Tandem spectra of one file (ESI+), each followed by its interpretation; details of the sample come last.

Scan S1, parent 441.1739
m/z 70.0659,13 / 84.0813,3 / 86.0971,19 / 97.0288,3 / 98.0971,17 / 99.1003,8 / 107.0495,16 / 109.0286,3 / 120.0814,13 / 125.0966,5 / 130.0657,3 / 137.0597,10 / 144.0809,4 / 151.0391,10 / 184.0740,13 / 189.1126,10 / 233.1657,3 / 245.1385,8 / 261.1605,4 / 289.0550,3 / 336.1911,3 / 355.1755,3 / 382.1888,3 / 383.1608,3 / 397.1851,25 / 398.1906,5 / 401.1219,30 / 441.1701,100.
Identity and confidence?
Losses from the precursor: CO2 to 397.1851. Low-mass fragments fit 120.0814 C8H10N+, 107.0495 C7H7O+, 98.0971 C6H12N+, 86.0971 C5H12N+, 70.0659 C4H8N+. Possible markers: 120.0814 (phenylalanine immonium), 70.0659 (proline immonium). RT = 9.4 min

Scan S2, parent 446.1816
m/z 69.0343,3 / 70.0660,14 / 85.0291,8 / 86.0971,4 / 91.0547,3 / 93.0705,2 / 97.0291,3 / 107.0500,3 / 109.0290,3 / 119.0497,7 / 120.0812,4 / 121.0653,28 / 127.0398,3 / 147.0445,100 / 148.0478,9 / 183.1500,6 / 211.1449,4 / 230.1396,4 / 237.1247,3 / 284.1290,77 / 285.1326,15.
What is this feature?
Losses from the precursor: C6H10O5 to 284.1290. Tentatively O=C(C=Cc1ccc(OC2OC(CO)C(O)C(O)C2O)cc1)NCCc1ccc(O)cc1 or a related isomer (C23H27NO8, [M+H]+). Estimated probability 0.52. RT = 9.4 min.
Ranked candidates for C23H27NO8 [M+H]+: O=C(C=Cc1ccc(O)cc1)NCCc1ccc(OC2OC(CO)C(O)C(O)C2O)cc1 30%; O=C(C=Cc1ccc(OC2OC(CO)C(O)C(O)C2O)cc1)NCCc1ccc(O)cc1 30%; none of these 40%

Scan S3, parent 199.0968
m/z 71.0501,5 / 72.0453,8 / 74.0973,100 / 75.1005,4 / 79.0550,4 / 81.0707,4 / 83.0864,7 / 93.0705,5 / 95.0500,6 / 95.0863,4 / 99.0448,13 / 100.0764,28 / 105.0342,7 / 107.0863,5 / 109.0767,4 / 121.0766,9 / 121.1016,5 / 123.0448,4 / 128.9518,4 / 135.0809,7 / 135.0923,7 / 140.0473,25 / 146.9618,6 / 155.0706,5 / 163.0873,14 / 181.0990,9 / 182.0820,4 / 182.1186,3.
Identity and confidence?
Ion formula probably C10H15O4+. Some main peaks are unassigned, so the spectrum may be mixed. RT = 9.4 min

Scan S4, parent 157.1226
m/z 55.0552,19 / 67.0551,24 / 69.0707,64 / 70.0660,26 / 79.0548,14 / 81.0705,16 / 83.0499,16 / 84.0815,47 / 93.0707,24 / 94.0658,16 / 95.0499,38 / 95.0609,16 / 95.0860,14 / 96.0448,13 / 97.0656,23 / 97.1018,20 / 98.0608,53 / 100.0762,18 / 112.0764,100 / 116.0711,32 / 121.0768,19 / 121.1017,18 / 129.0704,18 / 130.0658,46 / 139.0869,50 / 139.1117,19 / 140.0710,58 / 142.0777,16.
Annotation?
Losses from the precursor: H2O to 139.1117, 2 H2O to 121.1017, C2H4O2 to 97.1018. Low-mass fragments fit 112.0764 C6H10NO+, 98.0608 C5H8NO+, 97.0656 C6H9O+, 84.0815 C5H10N+, 69.0707 C5H9+. Possible markers: 84.0815 (lysine or pipecolate immonium). RT = 9.4 min

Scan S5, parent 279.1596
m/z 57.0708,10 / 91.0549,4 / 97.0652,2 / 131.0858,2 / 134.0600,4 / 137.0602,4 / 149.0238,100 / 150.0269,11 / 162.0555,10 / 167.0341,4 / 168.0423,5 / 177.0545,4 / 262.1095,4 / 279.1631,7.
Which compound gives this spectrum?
Ion C16H23O4+, likely [M+H]+ of C16H22O4; structure open. Class: Benzene and substituted derivatives. Estimated probability 0.93. RT = 9.4 min.
Ranked candidates for C16H22O4 [M+H]+: Dibutyl phthalate, CCCCOC(=O)c1ccccc1C(=O)OCCCC 30%; Diisobutyl phthalate, CC(C)COC(=O)c1ccccc1C(=O)OCC(C)C 9%; none of these 61%

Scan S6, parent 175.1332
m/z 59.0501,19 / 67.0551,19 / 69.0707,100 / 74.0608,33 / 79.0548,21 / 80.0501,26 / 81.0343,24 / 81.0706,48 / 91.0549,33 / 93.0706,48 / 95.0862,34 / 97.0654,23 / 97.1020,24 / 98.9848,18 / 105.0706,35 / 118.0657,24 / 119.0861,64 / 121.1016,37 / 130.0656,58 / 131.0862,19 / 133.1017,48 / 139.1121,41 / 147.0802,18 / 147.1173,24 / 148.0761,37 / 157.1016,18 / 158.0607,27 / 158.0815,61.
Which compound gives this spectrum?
Losses from the precursor: 2 H2O to 139.1121, 3 H2O to 121.1016. Low-mass fragments fit 97.1020 C7H13+, 69.0707 C5H9+. RT = 9.4 min

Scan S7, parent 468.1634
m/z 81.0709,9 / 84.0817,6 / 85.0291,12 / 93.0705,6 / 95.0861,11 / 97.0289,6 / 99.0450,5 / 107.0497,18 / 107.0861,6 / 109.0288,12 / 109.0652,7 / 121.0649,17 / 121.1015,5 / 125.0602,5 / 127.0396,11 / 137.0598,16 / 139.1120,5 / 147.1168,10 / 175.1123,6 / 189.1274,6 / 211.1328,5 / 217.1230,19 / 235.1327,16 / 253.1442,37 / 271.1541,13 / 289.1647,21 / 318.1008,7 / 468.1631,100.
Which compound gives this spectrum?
Ion C23H27NNaO8+, likely [M+Na]+ of C23H27NO8; structure open. Another ion of the same compound would help confirm this. Estimated probability 0.87. RT = 9.4 min

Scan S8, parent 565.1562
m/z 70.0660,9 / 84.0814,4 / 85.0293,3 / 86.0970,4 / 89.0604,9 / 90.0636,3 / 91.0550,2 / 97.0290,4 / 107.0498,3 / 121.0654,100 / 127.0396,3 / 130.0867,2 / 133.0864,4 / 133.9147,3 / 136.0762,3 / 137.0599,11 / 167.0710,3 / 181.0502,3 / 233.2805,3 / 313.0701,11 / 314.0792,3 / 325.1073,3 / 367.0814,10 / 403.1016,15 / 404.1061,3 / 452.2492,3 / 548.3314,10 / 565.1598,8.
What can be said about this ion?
Ion C26H29O14+, likely [M+H]+ of C26H28O14; structure open. Class: Flavonoids. Estimated probability 0.85. RT = 9.4 min

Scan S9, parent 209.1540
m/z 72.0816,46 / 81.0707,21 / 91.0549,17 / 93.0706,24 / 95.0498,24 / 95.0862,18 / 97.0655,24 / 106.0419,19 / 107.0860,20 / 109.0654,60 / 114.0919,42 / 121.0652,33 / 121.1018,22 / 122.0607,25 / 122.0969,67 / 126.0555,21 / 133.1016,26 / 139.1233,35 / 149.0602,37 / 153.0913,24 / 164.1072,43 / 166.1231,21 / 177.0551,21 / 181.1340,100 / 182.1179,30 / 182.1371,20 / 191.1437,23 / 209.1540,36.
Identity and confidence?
Losses from the precursor: H2O to 191.1437, C4H8 to 153.0913. Ion C13H21O2+, likely [M+H]+ of C13H20O2; structure open. Some main peaks are unassigned, so the spectrum may be mixed. RT = 9.4 min

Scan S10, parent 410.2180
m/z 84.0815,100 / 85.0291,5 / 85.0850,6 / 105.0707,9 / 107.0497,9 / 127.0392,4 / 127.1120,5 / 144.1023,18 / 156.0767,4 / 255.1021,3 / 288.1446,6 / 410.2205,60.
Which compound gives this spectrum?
Ion formula probably C21H32NO7+. Estimated probability 0.61. RT = 9.4 min

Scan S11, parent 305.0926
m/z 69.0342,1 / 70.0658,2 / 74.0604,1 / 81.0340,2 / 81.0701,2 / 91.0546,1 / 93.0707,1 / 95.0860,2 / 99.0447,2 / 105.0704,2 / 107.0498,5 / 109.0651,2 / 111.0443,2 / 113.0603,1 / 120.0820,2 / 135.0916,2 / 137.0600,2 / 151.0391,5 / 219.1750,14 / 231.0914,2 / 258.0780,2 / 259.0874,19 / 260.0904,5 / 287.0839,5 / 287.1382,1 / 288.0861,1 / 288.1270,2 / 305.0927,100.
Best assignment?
Losses from the precursor: H2O to 287.0839, CH2O2 to 259.0874. Low-mass fragments fit 109.0651 C7H9O+, 107.0498 C7H7O+, 105.0704 C8H9+, 95.0860 C7H11+, 81.0340 C5H5O+. RT = 9.5 min

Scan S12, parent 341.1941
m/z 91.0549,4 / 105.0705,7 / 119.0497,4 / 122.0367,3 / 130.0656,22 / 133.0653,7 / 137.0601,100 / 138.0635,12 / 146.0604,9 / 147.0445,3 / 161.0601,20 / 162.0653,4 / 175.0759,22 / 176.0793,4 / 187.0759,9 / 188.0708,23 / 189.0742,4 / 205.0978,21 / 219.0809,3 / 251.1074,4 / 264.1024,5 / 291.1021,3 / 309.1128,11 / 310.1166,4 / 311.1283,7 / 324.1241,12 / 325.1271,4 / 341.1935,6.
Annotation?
Low-mass fragments fit 146.0604 C9H8NO+, 130.0656 C9H8N+, 105.0705 C8H9+. Possible markers: 130.0656 (indole methylene). RT = 9.5 min

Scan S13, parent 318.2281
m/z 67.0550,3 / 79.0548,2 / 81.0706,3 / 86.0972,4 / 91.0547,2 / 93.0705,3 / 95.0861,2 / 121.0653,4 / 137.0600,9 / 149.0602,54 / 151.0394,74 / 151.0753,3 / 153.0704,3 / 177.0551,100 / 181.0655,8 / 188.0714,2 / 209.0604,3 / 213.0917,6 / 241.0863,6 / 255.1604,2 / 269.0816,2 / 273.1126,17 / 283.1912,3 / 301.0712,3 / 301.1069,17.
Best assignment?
Ion formula probably C16H32NO5+. Another ion of the same compound would help confirm this. Some main peaks are unassigned, so the spectrum may be mixed. RT = 9.5 min

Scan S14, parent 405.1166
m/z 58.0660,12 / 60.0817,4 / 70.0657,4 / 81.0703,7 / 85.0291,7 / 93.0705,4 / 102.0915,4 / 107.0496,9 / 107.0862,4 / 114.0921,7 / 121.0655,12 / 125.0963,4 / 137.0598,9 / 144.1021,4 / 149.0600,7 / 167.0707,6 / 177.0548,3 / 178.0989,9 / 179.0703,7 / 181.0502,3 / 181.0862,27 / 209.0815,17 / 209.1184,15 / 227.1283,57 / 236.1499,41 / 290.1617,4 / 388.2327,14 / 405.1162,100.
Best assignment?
Ion C15H26KO10+, likely [M+K]+ of C15H26O10; structure open. Class: Organooxygen compounds. Another ion of the same compound would help confirm this. Estimated probability 0.86. RT = 9.5 min

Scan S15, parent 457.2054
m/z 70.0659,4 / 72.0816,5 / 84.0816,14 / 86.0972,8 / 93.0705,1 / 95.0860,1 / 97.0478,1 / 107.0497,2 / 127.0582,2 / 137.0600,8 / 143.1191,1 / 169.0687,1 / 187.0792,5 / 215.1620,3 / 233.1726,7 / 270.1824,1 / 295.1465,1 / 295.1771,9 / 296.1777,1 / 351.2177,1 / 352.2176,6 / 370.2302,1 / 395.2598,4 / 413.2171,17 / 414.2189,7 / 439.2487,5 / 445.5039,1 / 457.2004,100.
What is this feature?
Losses from the precursor: CO2 to 413.2171. Low-mass fragments fit 107.0497 C7H7O+, 86.0972 C5H12N+, 84.0816 C5H10N+, 72.0816 C4H10N+, 70.0659 C4H8N+. Possible markers: 86.0972 (leucine or isoleucine immonium), 84.0816 (lysine or pipecolate immonium), 70.0659 (proline immonium). RT = 9.5 min

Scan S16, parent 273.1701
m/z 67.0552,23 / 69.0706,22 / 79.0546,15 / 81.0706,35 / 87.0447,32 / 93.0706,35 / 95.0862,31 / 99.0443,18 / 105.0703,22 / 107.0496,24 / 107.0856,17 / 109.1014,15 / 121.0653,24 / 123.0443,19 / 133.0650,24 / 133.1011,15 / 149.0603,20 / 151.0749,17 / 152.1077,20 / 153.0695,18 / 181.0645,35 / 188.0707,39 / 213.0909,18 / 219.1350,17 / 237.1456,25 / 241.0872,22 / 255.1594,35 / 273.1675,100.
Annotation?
Losses from the precursor: H2O to 255.1594. Low-mass fragments fit 95.0862 C7H11+, 93.0706 C7H9+, 87.0447 C4H7O2+, 81.0706 C6H9+, 69.0706 C5H9+. RT = 9.5 min

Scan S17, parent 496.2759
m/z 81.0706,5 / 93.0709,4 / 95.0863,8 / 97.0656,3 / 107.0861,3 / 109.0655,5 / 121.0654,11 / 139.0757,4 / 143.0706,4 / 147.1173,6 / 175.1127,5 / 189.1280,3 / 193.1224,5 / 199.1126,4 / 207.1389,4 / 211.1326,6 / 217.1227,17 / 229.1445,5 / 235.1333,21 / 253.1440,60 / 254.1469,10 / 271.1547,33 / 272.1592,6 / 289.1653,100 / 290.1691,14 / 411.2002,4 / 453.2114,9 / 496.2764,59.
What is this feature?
Ion C22H42NO11+, likely [M+NH4]+ of C22H38O11; structure open. Estimated probability 0.77. RT = 9.5 min

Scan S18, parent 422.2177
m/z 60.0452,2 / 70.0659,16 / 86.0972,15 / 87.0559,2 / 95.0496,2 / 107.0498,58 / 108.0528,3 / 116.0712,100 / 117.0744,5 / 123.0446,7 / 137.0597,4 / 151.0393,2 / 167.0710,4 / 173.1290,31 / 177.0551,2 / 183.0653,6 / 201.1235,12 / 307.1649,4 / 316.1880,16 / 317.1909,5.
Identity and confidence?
Ion formula probably C22H32NO7+. A better scan would help confirm this. Estimated probability 0.77. RT = 9.5 min

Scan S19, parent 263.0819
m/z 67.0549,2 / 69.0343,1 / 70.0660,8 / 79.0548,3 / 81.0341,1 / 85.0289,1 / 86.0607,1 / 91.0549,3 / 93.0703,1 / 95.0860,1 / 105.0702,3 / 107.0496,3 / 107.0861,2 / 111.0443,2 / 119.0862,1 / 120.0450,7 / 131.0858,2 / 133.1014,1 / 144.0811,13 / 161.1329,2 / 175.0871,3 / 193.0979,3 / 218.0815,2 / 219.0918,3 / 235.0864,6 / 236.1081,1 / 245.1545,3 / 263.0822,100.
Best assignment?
Losses from the precursor: CO2 to 219.0918. Ion formula probably C16H11N2O2+. RT = 9.5 min

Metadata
Organism: Cyrtopodium glutiniferum
Mass spectrometer: Q Exactive Plus
Preparation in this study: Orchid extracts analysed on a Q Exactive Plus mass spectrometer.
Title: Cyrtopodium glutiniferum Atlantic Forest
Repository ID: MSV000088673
